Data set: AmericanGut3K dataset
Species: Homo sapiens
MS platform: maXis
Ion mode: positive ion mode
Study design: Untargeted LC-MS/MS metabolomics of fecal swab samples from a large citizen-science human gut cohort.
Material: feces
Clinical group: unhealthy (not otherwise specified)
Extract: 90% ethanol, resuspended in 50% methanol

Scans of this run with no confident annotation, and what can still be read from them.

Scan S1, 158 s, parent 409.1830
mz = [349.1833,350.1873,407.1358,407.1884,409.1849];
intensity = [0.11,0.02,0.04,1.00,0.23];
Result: Ion formula probably C16H34KO9+. This ion alone may not settle the call. Much of the strong signal is not assigned to this ion.

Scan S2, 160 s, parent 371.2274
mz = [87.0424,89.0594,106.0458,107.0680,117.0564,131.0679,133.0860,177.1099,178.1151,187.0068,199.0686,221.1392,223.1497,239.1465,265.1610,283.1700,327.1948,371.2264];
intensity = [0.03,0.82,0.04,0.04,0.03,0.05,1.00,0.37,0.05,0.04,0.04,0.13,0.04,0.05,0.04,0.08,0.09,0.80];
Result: Ion formula C16H35O9+; adduct and structure open. A better scan would help confirm this.
Assigned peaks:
  371.2264: precursor
  239.1465: C10H23O6+ (C6H12O3 lost)
  133.0860: C6H13O3+
  89.0594: C4H9O2+

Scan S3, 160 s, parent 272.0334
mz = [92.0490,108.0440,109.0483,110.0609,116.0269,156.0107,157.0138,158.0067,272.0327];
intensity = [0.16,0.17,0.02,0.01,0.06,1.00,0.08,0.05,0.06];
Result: Tentatively sulfamethizole, Cc1nnc(NS(=O)(=O)c2ccc(N)cc2)s1 (C9H10N4O2S2, [M+H]+). What was isolated is the M+1 isotope of that ion.

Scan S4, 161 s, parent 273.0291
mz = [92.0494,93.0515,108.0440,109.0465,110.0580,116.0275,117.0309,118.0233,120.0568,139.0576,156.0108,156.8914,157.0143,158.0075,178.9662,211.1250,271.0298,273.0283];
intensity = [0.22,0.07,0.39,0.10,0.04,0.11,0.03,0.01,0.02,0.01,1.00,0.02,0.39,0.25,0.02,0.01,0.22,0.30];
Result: [M+H]+ of C9H10N4O2S2, probably sulfamethizole, Cc1nnc(NS(=O)(=O)c2ccc(N)cc2)s1. What was isolated is the M+2 isotope of that ion.

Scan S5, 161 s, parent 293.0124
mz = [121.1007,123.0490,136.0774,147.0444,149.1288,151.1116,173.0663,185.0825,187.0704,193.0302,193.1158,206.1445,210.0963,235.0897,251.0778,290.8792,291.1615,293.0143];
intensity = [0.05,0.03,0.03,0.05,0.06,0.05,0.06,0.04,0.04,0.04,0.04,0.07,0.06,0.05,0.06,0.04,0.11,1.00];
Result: Ion formula probably C9H10N4NaO2S2+. This ion alone may not settle the call.

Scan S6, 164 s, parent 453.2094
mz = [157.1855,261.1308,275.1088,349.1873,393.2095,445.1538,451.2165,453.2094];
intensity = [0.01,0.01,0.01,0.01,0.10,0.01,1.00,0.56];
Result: Ion formula probably C24H31F2O6+. A better scan would help confirm this. Much of the strong signal is not assigned to this ion.

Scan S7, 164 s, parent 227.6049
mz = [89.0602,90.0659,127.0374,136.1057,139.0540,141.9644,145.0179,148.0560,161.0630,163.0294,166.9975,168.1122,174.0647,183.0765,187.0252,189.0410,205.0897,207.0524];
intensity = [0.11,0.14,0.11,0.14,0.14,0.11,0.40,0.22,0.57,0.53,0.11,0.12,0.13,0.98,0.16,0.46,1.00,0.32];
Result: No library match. No formula scored well.

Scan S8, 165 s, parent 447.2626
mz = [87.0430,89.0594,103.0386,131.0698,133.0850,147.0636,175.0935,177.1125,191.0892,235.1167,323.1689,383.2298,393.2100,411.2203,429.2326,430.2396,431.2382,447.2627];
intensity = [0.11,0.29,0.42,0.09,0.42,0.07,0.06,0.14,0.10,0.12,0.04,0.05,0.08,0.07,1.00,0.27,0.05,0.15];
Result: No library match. No formula scored well. Fragments with one fitting formula: 103.0386 C4H7O3+, 89.0594 C4H9O2+, 87.0430 C4H7O2+.

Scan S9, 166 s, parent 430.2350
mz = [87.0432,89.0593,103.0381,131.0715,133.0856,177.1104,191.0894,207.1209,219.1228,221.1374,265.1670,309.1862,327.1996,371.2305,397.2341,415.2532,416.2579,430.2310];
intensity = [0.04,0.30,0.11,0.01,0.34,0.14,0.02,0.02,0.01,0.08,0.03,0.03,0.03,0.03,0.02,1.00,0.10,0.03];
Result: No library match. No formula scored well. Fragments with one fitting formula: 133.0856 C6H13O3+, 103.0381 C4H7O3+, 89.0593 C4H9O2+.

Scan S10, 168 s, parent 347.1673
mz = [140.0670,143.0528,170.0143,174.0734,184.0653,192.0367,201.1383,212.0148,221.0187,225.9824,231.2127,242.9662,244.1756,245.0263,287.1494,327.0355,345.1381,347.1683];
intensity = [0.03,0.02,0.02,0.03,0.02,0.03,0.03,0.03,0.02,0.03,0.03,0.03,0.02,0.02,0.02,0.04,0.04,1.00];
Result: Ion formula probably C14H28NaO8+. This ion alone may not settle the call.

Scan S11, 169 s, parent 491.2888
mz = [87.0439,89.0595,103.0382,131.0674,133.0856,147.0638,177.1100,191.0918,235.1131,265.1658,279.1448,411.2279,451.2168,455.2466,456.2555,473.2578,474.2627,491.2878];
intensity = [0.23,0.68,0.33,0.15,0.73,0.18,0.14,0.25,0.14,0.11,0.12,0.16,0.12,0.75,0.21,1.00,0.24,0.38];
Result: Ion formula probably C28H44O5P+. The call may need more than this one scan.

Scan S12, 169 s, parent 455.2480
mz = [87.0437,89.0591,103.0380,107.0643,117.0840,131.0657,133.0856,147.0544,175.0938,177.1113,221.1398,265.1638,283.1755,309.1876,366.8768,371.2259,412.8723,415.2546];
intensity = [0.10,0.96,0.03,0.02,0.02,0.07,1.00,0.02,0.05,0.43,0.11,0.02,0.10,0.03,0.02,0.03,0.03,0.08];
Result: Ion formula probably C20H39O11+. A better scan would help confirm this.
Assigned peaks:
  283.1755: C12H27O7+ (C8H12O4 lost)
  133.0856: C6H13O3+
  89.0591: C4H9O2+
  87.0437: C4H7O2+

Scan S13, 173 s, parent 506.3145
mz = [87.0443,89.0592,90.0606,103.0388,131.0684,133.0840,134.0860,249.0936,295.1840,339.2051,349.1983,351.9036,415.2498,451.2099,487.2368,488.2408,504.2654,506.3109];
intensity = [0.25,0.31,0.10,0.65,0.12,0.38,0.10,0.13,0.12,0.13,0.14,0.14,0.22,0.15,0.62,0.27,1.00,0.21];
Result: Ion formula probably C21H48NO12+. A better scan would help confirm this. Much of the strong signal is not assigned to this ion.

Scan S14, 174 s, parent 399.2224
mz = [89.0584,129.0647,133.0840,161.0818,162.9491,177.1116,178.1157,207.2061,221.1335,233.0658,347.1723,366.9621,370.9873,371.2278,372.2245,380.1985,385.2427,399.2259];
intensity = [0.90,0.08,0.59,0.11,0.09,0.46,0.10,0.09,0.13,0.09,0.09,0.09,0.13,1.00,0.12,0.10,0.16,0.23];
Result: Ion formula probably C17H35O10+.
Assigned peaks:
  371.2278: C16H35O9+ (CO lost)
  89.0584: C4H9O2+
Ranked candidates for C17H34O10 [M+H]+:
  38% O=C(O)CCOCCOCCOCCOCCOCCOCCOCCO
  4% COC(=O)COCCOCCOCCOCCOCCOCCOCCO
  58% not listed

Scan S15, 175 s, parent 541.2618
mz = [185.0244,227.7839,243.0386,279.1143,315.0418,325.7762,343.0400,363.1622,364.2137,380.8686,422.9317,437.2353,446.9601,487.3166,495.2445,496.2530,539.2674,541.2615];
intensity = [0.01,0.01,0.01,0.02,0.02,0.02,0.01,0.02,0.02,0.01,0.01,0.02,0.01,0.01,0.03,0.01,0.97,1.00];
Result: Ion formula probably C22H46KO12+. A better scan would help confirm this.
